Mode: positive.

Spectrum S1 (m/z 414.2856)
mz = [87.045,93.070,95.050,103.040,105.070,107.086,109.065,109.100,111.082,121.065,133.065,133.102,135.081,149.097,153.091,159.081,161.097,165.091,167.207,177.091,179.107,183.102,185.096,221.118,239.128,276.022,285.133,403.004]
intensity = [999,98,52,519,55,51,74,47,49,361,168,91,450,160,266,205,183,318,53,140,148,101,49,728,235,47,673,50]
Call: Likely formula C22H36O6 ([M+NH4]+, ion C22H40NO6+). Estimated probability 0.87. Observed at 380 s.
Chance of each structure for C22H36O6 [M+NH4]+: 0.11 CC(C)(C)CC(C)(C)c1ccc(OCCOCCOCCOCC(=O)O)cc1 (in silico); 0.08 2-[2-[2-[2-(4-octylphenoxy)ethoxy]ethoxy]ethoxy]acetic acid, CCCCCCCCc1ccc(OCCOCCOCCOCC(=O)O)cc1; 0.05 CCCCCC(C)(C)c1ccc(OCCOCCOCCOCC(=O)O)cc1; 0.76 not listed
Peak assignments: 285.133 = C14H21O6+; 221.118 = C13H17O3+; 185.096 = C13H13O+; 183.102 = C10H15O3+; 179.107 = C11H15O2+; 177.091 = C11H13O2+; 165.091 = C10H13O2+; 161.097 = C11H13O+; 159.081 = C11H11O+; 153.091 = C9H13O2+; 149.097 = C10H13O+; 135.081 = C9H11O+; 133.102 = C10H13+; 133.065 = C9H9O+; 121.065 = C8H9O+; 111.082 = C7H11O+; 109.065 = C7H9O+; 107.086 = C8H11+; 105.070 = C8H9+; 103.040 = C4H7O3+; 95.050 = C6H7O+; 93.070 = C7H9+; 87.045 = C4H7O2+

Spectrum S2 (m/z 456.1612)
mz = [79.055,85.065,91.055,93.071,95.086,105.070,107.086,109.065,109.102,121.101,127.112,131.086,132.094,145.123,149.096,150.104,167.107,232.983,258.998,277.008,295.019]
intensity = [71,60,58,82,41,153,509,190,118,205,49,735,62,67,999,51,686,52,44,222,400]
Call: Tentative formulas, best first: C19H26N3O10+ 0.52. The first would be C19H25N3O10 as [M+H]+. Assuming C19H26N3O10+: main product ions: 167.107 C10H15O2+, 150.104 C8H12N3+, 149.096 C10H13O+, 145.123 C8H17O2+, 131.086 C10H11+, 127.112 C8H15O+, 121.101 C9H13+, 109.102 C8H13+, 109.065 C7H9O+, 107.086 C8H11+, 105.070 C8H9+, 95.086 C7H11+, 93.071 C7H9+, 91.055 C7H7+, 85.065 C5H9O+, 79.055 C6H7+. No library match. Observed at 380 s.

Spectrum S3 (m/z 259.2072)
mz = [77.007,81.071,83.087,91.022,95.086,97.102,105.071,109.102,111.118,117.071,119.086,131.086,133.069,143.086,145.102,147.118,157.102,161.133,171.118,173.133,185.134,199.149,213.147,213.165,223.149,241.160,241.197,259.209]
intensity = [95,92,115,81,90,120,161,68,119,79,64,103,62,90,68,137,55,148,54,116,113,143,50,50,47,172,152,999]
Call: Neutral losses: H2O to 241.197, C2H6O to 213.165. By mass alone: 173.133 C13H17+, 171.118 C13H15+, 161.133 C12H17+, 157.102 C12H13+, 147.118 C11H15+, 145.102 C11H13+, 143.086 C11H11+, 131.086 C10H11+, 119.086 C9H11+, 117.071 C9H9+, 111.118 C8H15+, 109.102 C8H13+, 105.071 C8H9+, 97.102 C7H13+, 95.086 C7H11+, 81.071 C6H9+. Formula: undetermined. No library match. Observed at 384 s.

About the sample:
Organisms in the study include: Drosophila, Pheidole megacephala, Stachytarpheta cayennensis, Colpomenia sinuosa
MS platform: Q Exactive
This injection: latitude and longitude as deposited: 21.64 N, 158.07 W; method: C18 reverse phase, positive mode, Q Exactive; extract: methanol (100%); material: seawater dissolved organic matter
Data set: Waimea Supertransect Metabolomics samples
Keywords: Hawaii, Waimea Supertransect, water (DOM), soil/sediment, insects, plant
